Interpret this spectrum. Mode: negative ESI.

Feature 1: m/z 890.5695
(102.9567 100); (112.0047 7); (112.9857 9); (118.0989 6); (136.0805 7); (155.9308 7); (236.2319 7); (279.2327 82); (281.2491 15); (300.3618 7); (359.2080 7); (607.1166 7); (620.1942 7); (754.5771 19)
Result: No annotation. RT 12.9 min. Collision energy 30.

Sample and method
Species: Helicoverpa armigera
Acquired on: Thermo Fusion Tribrid Orbitrap
Preparation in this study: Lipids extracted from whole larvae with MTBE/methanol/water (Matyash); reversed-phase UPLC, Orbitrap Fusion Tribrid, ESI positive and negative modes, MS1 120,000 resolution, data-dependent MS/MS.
Treatment: artificial diet (control)
Time: late response (48 h)
Material: whole larvae
Method: negative mode
Medium: artificial diet
Project: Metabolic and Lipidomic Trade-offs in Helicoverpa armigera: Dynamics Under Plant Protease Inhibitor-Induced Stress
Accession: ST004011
